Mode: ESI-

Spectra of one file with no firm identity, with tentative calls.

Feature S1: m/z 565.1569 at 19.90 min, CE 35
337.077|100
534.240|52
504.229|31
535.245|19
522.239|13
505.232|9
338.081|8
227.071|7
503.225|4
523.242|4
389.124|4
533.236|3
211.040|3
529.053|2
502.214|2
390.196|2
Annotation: Tentative composition C26H29O14-. Much of the strong signal is not assigned to this ion.

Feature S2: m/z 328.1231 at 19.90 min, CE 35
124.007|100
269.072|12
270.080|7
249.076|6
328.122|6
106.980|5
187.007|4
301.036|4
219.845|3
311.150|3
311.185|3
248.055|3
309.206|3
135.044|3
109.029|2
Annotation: Tentative composition C15H22NO5S-. (p = 0.57).
Peaks:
  m/z 106.980 C2H3O3S-
  m/z 124.007 C2H6NO3S-
  m/z 187.007 C7H7O4S- (loss of C8H15NO)
  m/z 249.076 C13H13O5- (loss of C2H9NS)
  m/z 269.072 C12H15NO4S-•
  m/z 270.080 C12H16NO4S- (loss of C3H6O)
  m/z 328.122 C15H22NO5S- precursor

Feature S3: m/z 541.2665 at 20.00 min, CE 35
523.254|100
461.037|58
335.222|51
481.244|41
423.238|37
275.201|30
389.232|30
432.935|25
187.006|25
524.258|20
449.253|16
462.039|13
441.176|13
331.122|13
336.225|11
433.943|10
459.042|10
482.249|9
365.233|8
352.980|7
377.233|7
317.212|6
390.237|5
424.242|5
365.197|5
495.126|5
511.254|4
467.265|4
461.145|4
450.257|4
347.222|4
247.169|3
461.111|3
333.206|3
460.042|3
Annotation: Tentative composition C27H41O11-. (p = 0.57).
Peaks:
  m/z 275.201 C18H27O2-
  m/z 317.212 C20H29O3-
  m/z 335.222 C20H31O4-
  m/z 365.197 C20H29O6- (loss of C7H12O5)
  m/z 365.233 C21H33O5- (loss of C6H8O6)
  m/z 377.233 C22H33O5- (loss of C5H8O6)
  m/z 389.232 C23H33O5- (loss of C4H8O6)
  m/z 423.238 C23H35O7- (loss of C4H6O4)
  m/z 441.176 C21H29O10- (loss of C6H12O)
  m/z 449.253 C25H37O7- (loss of C2H4O4)
  m/z 467.265 C25H39O8- (loss of C2H2O3)
  m/z 481.244 C25H37O9- (loss of C2H4O2)
  m/z 511.254 C26H39O10- (loss of CH2O)
  m/z 523.254 C27H39O10- (loss of H2O)

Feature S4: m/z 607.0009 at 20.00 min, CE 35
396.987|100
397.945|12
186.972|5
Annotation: Likely inorganic or metal-containing ion. (p = 0.65)

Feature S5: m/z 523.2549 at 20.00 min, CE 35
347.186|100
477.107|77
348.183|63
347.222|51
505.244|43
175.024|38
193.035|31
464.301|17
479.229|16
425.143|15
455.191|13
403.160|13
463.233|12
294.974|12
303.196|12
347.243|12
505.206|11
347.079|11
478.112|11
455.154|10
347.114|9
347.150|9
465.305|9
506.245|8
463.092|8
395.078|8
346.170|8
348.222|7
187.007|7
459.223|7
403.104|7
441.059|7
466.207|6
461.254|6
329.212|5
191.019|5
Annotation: Tentative composition C27H39O10-. (p = 0.81).
Peaks:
  m/z 175.024 C6H7O6-
  m/z 191.019 C6H7O7-
  m/z 193.035 C6H9O7-
  m/z 303.196 C19H27O3-
  m/z 329.212 C21H29O3- (loss of C6H10O7)
  m/z 347.114 C18H19O7- (loss of C9H20O3)
  m/z 347.150 C19H23O6- (loss of C8H16O4)
  m/z 347.186 C20H27O5- (loss of C7H12O5)
  m/z 347.222 C21H31O4- (loss of C6H8O6)
  m/z 403.160 C18H27O10- (loss of C9H12)
  m/z 455.191 C22H31O10- (loss of C5H8)
  m/z 459.223 C22H35O10- (loss of C5H4)
  m/z 461.254 C26H37O7- (loss of CH2O3)
  m/z 463.233 C25H35O8- (loss of C2H4O2)
  m/z 479.229 C25H35O9- (loss of C2H4O)
  m/z 505.244 C27H37O9- (loss of H2O)

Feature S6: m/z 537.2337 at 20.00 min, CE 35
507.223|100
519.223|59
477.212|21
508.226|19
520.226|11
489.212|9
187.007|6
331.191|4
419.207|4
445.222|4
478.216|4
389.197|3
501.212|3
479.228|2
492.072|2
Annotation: Tentative composition C27H37O11-. Likely class: Steroids and steroid derivatives. (p = 0.76).
Peaks:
  m/z 331.191 C20H27O4-
  m/z 419.207 C23H31O7- (loss of C4H6O4)
  m/z 477.212 C25H33O9- (loss of C2H4O2)
  m/z 489.212 C26H33O9- (loss of CH4O2)
  m/z 507.223 C26H35O10- (loss of CH2O)
  m/z 519.223 C27H35O10- (loss of H2O)

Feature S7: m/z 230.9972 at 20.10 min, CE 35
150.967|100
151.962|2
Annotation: Likely inorganic or metal-containing ion. (p = 0.65)

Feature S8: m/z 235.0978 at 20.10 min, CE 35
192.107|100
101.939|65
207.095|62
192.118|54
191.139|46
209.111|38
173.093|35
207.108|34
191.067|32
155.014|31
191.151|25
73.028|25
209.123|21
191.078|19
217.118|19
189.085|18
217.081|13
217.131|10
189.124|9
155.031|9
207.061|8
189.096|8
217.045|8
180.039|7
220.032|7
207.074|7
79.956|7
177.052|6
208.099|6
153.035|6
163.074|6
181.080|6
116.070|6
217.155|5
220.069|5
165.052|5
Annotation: Ion formula C13H15O4-; adduct and structure open. A better scan would help confirm this. Much of the strong signal is not assigned to this ion.

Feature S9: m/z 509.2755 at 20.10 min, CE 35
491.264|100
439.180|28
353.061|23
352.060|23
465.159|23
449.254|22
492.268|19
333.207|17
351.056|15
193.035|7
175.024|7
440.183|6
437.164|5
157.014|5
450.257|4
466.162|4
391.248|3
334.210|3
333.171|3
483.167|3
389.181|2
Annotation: Tentative composition C27H41O9-. (p = 0.64).
Peaks:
  m/z 157.014 C6H5O5-
  m/z 175.024 C6H7O6-
  m/z 193.035 C6H9O7-
  m/z 333.207 C20H29O4- (loss of C7H12O5)
  m/z 449.254 C25H37O7- (loss of C2H4O2)
  m/z 491.264 C27H39O8- (loss of H2O)

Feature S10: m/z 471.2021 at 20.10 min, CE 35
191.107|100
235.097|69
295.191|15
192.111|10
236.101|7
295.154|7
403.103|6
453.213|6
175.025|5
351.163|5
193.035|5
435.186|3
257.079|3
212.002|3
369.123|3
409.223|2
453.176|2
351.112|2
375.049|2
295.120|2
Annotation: Tentative composition C26H31O8-. (p = 0.57).
Peaks:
  m/z 175.025 C6H7O6-
  m/z 191.107 C12H15O2-
  m/z 193.035 C6H9O7-
  m/z 235.097 C13H15O4-

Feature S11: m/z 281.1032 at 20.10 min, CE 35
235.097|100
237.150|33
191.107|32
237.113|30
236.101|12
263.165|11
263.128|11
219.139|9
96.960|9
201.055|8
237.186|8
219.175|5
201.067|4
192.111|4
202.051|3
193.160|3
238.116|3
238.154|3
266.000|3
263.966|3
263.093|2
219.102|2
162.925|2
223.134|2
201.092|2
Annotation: Tentative composition C14H17O6-. (p = 0.86).
Peaks:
  m/z 191.107 C12H15O2- (loss of C2H2O4)
  m/z 201.055 C12H9O3- (loss of C2H8O3)
  m/z 235.097 C13H15O4- (loss of CH2O2)
  m/z 237.113 C13H17O4- (loss of CO2)

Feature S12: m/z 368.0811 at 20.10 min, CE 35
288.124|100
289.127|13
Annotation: Tentative composition C16H18NO7S-. (p = 0.56).
Peaks:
  m/z 288.124 C16H18NO4- (loss of SO3)

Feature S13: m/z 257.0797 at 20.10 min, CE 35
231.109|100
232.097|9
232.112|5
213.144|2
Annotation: Ion formula C13H14NaO4-; adduct and structure open. This ion alone may not settle the call. Much of the strong signal is not assigned to this ion.

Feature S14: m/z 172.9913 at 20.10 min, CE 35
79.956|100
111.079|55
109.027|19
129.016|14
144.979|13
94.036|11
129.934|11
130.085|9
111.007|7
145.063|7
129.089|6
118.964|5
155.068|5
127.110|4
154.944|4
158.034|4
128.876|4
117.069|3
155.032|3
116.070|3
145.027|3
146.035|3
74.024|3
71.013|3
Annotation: Likely formula C6H6O4S ([M-H]-, ion C6H5O4S-). Much of the strong signal is not assigned to this ion.

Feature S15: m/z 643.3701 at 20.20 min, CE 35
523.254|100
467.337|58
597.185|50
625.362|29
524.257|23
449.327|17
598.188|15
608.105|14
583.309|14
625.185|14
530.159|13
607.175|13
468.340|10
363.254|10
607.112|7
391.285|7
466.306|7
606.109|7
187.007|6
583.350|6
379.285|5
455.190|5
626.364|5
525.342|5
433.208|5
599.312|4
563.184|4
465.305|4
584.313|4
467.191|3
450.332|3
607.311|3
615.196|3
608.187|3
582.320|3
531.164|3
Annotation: Tentative composition C33H55O12-. Much of the strong signal is not assigned to this ion.
